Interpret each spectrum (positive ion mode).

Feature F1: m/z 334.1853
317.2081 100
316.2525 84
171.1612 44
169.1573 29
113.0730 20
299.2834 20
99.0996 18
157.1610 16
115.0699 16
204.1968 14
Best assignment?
Composition C15H28NO7+; not identified further. This scan alone may not settle the call. Eluted at 440 s.

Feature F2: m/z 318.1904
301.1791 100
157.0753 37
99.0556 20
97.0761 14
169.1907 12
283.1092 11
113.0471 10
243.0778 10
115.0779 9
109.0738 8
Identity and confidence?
Composition C15H28NO6+; not identified further. This scan alone may not settle the call. Some main peaks are unassigned, so the spectrum may be mixed. Eluted at 441 s.

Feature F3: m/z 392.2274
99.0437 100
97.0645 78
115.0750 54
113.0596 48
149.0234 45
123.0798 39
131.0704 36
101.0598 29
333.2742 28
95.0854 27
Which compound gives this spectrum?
Ion formula probably C18H34NO8+. This scan alone may not settle the call. Confidence 0.76. Eluted at 444 s.
Fragment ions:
  95.0854 C7H11+
  97.0645 C6H9O+
  99.0437 C5H7O2+
  101.0598 C5H9O2+
  113.0596 C6H9O2+
  115.0750 C6H11O2+
  123.0798 C8H11O+
  131.0704 C6H11O3+
  149.0234 C8H5O3+

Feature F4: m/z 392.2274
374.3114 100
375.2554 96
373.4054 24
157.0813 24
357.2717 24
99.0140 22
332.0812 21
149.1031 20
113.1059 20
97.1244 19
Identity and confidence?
Ion formula probably C18H34NO8+. This scan alone may not settle the call. Eluted at 445 s.

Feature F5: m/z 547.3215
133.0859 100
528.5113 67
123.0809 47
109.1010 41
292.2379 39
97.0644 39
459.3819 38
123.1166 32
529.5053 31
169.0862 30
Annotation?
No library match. No confident formula. Small ions: 123.1166 C9H15+, 123.0809 C8H11O+, 109.1010 C8H13+. Eluted at 445 s.

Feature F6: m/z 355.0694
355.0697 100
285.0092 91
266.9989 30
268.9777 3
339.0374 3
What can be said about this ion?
Likely siloxane background ion. Confidence 0.95. Eluted at 450 s.

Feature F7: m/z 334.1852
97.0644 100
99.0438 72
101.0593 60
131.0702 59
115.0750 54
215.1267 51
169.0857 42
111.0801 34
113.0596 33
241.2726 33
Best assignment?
Ion formula probably C15H28NO7+. This scan alone may not settle the call. Confidence 0.63. Eluted at 453 s.
Fragment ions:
  97.0644 C6H9O+
  99.0438 C5H7O2+
  101.0593 C5H9O2+
  111.0801 C7H11O+
  113.0596 C6H9O2+
  115.0750 C6H11O2+
  131.0702 C6H11O3+
  169.0857 C9H13O3+
  215.1267 C11H19O4+

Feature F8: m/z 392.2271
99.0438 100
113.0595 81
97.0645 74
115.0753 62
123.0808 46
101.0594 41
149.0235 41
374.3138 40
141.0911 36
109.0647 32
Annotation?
Ion formula probably C18H34NO8+. Confidence 0.64. Eluted at 455 s.
Fragment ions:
  97.0645 C6H9O+
  99.0438 C5H7O2+
  101.0594 C5H9O2+
  109.0647 C7H9O+
  113.0595 C6H9O2+
  115.0753 C6H11O2+
  123.0808 C8H11O+
  141.0911 C8H13O2+
  149.0235 C8H5O3+

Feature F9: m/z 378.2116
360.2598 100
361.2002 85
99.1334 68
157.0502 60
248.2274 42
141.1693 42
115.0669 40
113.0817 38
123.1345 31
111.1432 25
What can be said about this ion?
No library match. No confident formula. Eluted at 459 s.

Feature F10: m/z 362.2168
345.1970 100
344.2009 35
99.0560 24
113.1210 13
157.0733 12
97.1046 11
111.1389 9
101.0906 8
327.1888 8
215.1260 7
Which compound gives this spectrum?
Composition C17H32NO7+; not identified further. This scan alone may not settle the call. Eluted at 460 s.

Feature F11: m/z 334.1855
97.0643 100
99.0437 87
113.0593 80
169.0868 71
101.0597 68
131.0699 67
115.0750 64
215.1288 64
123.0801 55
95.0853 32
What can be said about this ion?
Ion formula probably C15H28NO7+. This scan alone may not settle the call. Confidence 0.68. Eluted at 460 s.
Fragment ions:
  95.0853 C7H11+
  97.0643 C6H9O+
  99.0437 C5H7O2+
  101.0597 C5H9O2+
  113.0593 C6H9O2+
  115.0750 C6H11O2+
  123.0801 C8H11O+
  131.0699 C6H11O3+
  169.0868 C9H13O3+
  215.1288 C11H19O4+

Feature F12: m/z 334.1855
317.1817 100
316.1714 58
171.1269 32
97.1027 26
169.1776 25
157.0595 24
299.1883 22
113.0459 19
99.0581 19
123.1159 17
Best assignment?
Ion formula probably C15H28NO7+. This scan alone may not settle the call. Eluted at 461 s.

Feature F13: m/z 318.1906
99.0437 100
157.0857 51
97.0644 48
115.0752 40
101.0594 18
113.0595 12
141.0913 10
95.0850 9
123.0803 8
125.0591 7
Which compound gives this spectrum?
C15H28NO6+; most likely C15H24O6 as [M+NH4]+. No structure assigned. Confidence 0.87. Eluted at 463 s.
Ranked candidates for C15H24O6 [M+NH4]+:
  CC=COC1C(C2COC(C)(C)O2)OC2OC(C)(C)OC21 (0.11)
  other (0.89)
Fragment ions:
  95.0850 C7H11+
  97.0644 C6H9O+
  99.0437 C5H7O2+
  101.0594 C5H9O2+
  113.0595 C6H9O2+
  115.0752 C6H11O2+
  123.0803 C8H11O+
  125.0591 C7H9O2+
  141.0913 C8H13O2+
  157.0857 C8H13O3+

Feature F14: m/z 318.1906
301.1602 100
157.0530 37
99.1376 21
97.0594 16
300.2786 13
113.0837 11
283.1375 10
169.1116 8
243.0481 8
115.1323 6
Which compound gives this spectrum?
Composition C15H28NO6+; not identified further. This scan alone may not settle the call. Eluted at 464 s.

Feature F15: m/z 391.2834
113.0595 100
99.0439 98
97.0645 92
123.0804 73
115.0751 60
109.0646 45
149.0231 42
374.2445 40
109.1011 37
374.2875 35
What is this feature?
Ion formula probably C24H39O4+. Confidence 0.83. Eluted at 466 s.
Ranked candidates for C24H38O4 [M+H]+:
  CC(OCCO)C1CCC2C3CCC4=CC(=O)CCC4(C)C3C(O)C(C)C12C (0.06)
  Dioctyl Phthalate, CCCCCCCCOC(=O)c1ccccc1C(=O)OCCCCCCCC (0.03)
  CCOC(CCO)OC1CCC2C3CCC4=CC(=O)CCC4(C)C3CCC12C (0.03)
  other (0.88)
Fragment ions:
  97.0645 C6H9O+
  99.0439 C5H7O2+
  109.0646 C7H9O+
  109.1011 C8H13+
  113.0595 C6H9O2+
  115.0751 C6H11O2+
  123.0804 C8H11O+
  149.0231 C8H5O3+

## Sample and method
MS platform: LTQ Velos ETD
Run type: blank
Method: LC-MS/MS lipidomics positive mode
Project: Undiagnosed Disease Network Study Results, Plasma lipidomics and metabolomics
